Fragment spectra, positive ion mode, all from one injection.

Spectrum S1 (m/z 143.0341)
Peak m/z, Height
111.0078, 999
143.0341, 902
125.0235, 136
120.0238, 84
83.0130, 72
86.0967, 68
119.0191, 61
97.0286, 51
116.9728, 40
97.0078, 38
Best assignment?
Precursor loses H2O to 125.0235, CH4O to 111.0078. Likely formula C6H6O4 ([M+H]+, ion C6H7O4+). (p = 0.86). It comes off at 209 s.

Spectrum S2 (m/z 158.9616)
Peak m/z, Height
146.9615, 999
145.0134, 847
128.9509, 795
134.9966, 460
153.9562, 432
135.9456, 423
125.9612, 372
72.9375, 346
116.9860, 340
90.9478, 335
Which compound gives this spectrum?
Reads as inorganic or metal-containing ion. This scan alone may not settle the call. (p = 0.78). It comes off at 213 s.

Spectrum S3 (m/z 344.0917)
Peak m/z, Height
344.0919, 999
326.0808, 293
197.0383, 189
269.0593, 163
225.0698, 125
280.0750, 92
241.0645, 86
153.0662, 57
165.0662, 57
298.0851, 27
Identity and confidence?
Precursor loses H2O to 326.0808, CH2O2 + H2O to 280.0750, C2H5NO2 to 269.0593. Likely formula C13H17N3O6S ([M+H]+, ion C13H18N3O6S+). (p = 0.72). It comes off at 159 s.

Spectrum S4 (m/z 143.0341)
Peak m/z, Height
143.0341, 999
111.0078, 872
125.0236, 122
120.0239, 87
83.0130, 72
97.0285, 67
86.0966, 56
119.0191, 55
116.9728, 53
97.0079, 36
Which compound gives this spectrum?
Precursor loses H2O to 125.0236, CH4O to 111.0078. Likely formula C6H6O4 ([M+H]+, ion C6H7O4+). (p = 0.86). It comes off at 200 s.

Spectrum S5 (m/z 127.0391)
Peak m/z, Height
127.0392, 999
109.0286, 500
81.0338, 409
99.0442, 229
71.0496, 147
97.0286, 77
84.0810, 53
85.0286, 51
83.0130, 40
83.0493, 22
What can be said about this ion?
Precursor loses H2O to 109.0286, CO to 99.0442, CH2O to 97.0286, CH2O2 to 81.0338. Fragments with one fitting formula: 109.0286 C6H5O2+, 99.0442 C5H7O2+, 97.0286 C5H5O2+, 85.0286 C4H5O2+, 83.0130 C4H3O2+, 81.0338 C5H5O+, 71.0496 C4H7O+. It comes off at 160 s.

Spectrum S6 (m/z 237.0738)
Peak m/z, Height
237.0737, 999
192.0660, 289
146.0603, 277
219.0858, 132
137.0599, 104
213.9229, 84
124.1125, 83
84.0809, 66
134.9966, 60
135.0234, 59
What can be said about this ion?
Fragments with one fitting formula: 84.0809 C5H10N+. It comes off at 188 s.

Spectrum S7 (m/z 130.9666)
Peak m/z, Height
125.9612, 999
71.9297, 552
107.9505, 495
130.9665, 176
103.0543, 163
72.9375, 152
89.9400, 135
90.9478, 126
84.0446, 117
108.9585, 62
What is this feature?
Reads as inorganic or metal-containing ion. (p = 0.80). It comes off at 204 s.

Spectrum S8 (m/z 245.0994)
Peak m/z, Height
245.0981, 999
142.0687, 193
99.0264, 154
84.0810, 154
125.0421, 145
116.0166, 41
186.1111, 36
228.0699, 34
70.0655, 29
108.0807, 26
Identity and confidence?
Fragments with one fitting formula: 108.0807 C7H10N+, 84.0810 C5H10N+, 70.0655 C4H8N+. It comes off at 210 s.

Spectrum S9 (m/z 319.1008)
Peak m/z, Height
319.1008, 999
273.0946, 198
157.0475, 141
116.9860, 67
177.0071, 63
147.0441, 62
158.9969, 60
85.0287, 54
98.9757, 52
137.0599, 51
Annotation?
Precursor loses CH2O2 to 273.0946, C6H10O5 to 157.0475. Fragments with one fitting formula: 85.0287 C4H5O2+. It comes off at 172 s.

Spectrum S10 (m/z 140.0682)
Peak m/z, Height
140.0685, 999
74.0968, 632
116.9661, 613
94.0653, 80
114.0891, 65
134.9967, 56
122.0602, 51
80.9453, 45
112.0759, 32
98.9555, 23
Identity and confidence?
Reads as inorganic or metal-containing ion. This scan alone may not settle the call. (p = 0.78). It comes off at 210 s.

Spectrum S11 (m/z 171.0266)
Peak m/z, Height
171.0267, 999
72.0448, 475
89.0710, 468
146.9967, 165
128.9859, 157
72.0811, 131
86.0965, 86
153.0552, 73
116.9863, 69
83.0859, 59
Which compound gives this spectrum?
No confident match or formula. It comes off at 166 s.

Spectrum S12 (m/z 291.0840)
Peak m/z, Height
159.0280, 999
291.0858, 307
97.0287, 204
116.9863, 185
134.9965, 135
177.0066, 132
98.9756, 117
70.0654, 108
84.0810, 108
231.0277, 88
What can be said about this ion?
Fragments with one fitting formula: 97.0287 C5H5O2+, 84.0810 C5H10N+, 70.0654 C4H8N+. It comes off at 165 s.

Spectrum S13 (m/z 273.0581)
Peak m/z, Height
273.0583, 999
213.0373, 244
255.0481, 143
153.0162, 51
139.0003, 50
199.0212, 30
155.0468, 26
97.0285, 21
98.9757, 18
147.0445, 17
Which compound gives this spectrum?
Precursor loses H2O to 255.0481, C2H4O2 to 213.0373. Likely formula C9H14O8 ([M+Na]+, ion C9H14NaO8+). (p = 0.89). It comes off at 177 s.

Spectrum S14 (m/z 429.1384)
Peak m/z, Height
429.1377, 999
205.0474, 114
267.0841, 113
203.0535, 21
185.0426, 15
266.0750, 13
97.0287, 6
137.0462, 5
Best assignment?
Main product ions: 267.0841 C11H16NaO6+, 205.0474 C9H10NaO4+, 203.0535 C6H12NaO6+, 185.0426 C6H10NaO5+, 97.0287 C5H5O2+. [M+Na]+ of C17H26O11; a weak lead is COc1cc(C(O)C(O)CO)cc(OC)c1OC1OC(CO)C(O)C(O)C1O or something close to it. Class: Organooxygen compounds. (p = 0.68). It comes off at 162 s.
Ranked candidates for C17H26O11 [M+Na]+: COc1cc(C(O)C(O)CO)cc(OC)c1OC1OC(CO)C(O)C(O)C1O: 68% | other: 32%

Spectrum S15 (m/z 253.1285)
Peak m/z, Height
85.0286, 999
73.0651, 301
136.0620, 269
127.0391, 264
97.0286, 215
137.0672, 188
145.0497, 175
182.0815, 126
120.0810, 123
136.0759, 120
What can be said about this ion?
Precursor loses C6H12O6 to 73.0651. Fragments with one fitting formula: 136.0759 C8H10NO+, 120.0810 C8H10N+, 73.0651 C4H9O+. Tentative formulas, best first: C10H21O7+ (55% of fragment height). It comes off at 161 s.

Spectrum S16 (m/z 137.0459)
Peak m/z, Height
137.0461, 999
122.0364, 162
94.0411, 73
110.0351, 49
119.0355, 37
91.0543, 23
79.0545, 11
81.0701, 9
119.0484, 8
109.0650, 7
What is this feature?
Precursor loses H2O to 119.0355, HCN to 110.0351, HNCO to 94.0411. Fragments: 119.0355 C5H3N4+, 110.0351 C4H4N3O+. Likely formula C5H4N4O ([M+H]+, ion C5H5N4O+). It comes off at 177 s.

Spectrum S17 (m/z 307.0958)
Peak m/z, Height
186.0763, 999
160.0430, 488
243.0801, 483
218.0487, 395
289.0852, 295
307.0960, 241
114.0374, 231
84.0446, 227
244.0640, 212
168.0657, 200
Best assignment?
Precursor loses H2O to 289.0852, CH2O2 + H2O to 243.0801. Assigned ions: 243.0801 C10H15N2O3S+, 186.0763 C8H12NO4+, 160.0430 C6H10NO2S+. Best ion formula, uncertain: C11H19N2O6S+. (p = 0.52). It comes off at 167 s.

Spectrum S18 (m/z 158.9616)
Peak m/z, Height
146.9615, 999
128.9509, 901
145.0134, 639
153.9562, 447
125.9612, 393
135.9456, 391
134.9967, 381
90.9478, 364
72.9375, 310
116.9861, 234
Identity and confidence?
Reads as inorganic or metal-containing ion. (p = 0.80). It comes off at 204 s.

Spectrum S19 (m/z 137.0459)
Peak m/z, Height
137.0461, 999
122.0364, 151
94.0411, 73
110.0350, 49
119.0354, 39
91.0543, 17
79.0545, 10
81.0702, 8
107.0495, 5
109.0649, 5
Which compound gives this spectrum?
Precursor loses H2O to 119.0354, HCN to 110.0350, HNCO to 94.0411. Likely formula C5H4N4O ([M+H]+, ion C5H5N4O+). It comes off at 186 s.

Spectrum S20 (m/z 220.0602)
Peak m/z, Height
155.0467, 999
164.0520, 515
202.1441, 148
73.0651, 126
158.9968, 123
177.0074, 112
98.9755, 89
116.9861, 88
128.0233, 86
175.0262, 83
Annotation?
Best ion formula, uncertain: C11H10NO4+. Another ion of the same compound would help confirm this. Much of the strong signal is not assigned to this ion. It comes off at 161 s.

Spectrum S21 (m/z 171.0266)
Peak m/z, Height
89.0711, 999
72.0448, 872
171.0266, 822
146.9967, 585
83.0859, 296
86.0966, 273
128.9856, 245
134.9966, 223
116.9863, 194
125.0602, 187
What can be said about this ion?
Unknown. It comes off at 175 s.

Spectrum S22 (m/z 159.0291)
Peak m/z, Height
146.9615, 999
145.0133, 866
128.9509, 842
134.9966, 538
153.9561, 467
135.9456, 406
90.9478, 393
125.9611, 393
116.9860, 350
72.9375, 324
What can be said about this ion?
Best ion formula, uncertain: C6H7O5+. Much of the strong signal is not assigned to this ion. It comes off at 216 s.

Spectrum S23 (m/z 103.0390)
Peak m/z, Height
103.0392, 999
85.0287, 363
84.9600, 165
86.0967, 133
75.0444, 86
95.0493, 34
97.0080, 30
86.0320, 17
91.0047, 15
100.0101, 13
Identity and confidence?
Precursor loses H2O to 85.0287, CO to 75.0444. Fragments with one fitting formula: 85.0287 C4H5O2+, 75.0444 C3H7O2+. It comes off at 198 s.

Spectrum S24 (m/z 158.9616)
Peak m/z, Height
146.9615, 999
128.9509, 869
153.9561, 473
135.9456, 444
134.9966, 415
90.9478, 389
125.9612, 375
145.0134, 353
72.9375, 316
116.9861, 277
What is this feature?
Reads as inorganic or metal-containing ion. (p = 0.80). It comes off at 185 s.

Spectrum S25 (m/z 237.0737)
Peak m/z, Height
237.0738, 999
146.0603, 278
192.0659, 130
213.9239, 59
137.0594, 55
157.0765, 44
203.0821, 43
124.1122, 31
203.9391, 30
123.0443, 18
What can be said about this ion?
Fragments with one fitting formula: 157.0765 C10H9N2+, 123.0443 C7H7O2+. It comes off at 196 s.

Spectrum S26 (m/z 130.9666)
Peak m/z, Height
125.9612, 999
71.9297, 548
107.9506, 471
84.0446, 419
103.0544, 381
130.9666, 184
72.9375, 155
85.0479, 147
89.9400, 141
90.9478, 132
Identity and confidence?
Probably not a sample metabolite as such: iron adduct ion, FeC2H5NO2+. (p = 0.97). It comes off at 213 s.

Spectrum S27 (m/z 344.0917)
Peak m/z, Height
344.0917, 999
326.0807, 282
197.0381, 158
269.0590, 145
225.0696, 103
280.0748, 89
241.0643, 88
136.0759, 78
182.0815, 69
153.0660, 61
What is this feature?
Precursor loses H2O to 326.0807, CH2O2 + H2O to 280.0748, C2H5NO2 to 269.0590. Best ion formula, uncertain: C13H18N3O6S+. This scan alone may not settle the call. (p = 0.71). It comes off at 169 s.

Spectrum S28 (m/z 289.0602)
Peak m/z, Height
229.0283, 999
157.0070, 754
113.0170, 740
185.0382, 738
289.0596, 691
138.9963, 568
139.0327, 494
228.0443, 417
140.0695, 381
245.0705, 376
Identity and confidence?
Precursor loses CO2 to 245.0705. Likely formula C9H12N4O5S ([M+H]+, ion C9H13N4O5S+). (p = 0.83). It comes off at 180 s.

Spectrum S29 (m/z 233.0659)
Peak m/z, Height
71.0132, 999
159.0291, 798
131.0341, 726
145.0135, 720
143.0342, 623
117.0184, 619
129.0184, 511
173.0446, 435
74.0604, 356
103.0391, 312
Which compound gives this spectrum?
Precursor loses C2H4O2 to 173.0446, C6H10O5 to 71.0132. Likely formula C9H12O7 ([M+H]+, ion C9H13O7+). (p = 0.81). It comes off at 215 s.

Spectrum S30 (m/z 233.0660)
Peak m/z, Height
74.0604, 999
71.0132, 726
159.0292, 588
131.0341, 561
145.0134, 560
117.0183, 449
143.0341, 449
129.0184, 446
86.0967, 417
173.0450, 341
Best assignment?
Precursor loses C2H4O2 to 173.0450, C6H10O5 to 71.0132. Fragments with one fitting formula: 159.0292 C6H7O5+, 74.0604 C3H8NO+, 71.0132 C3H3O2+. It comes off at 187 s.

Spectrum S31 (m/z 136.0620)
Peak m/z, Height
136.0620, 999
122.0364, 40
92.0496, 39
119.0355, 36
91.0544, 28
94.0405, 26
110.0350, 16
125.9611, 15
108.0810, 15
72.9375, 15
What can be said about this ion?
Precursor loses NH3 to 119.0355. Composition C5H6N5+; not identified further. It comes off at 188 s.

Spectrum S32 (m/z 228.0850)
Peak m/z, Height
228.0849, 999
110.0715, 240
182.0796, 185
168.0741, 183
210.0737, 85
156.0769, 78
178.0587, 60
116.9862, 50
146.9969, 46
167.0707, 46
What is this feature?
Precursor loses H2O to 210.0737, CH2O2 to 182.0796. Best ion formula, uncertain: C8H15NNaO5+. This scan alone may not settle the call. It comes off at 158 s.

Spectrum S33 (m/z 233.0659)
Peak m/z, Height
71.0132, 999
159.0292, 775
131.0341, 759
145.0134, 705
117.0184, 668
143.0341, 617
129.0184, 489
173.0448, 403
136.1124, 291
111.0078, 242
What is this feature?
Precursor loses C2H4O2 to 173.0448, C6H10O5 to 71.0132. Fragment formulas: 159.0292 C6H7O5+, 71.0132 C3H3O2+. Likely formula C9H12O7 ([M+H]+, ion C9H13O7+). (p = 0.81). It comes off at 206 s.

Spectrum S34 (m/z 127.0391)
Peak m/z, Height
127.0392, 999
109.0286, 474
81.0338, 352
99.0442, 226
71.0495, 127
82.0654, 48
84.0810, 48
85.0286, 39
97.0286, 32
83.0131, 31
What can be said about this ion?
Precursor loses H2O to 109.0286, CO to 99.0442, CH2O2 to 81.0338. Fragments with one fitting formula: 109.0286 C6H5O2+, 99.0442 C5H7O2+, 97.0286 C5H5O2+, 85.0286 C4H5O2+, 83.0131 C4H3O2+, 81.0338 C5H5O+, 71.0495 C4H7O+. It comes off at 187 s.

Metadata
Source given for the study: Solanum lycopersicum
Mass spectrometer: Q Exactive
Study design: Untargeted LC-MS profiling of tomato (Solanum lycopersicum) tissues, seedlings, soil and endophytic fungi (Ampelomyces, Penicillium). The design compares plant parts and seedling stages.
Sample: material: soil; extract: methanol-water (1:1); method: Scherzo column, positive ESI, Q Exactive
Data set: Tomato Endophyte Positive Mode
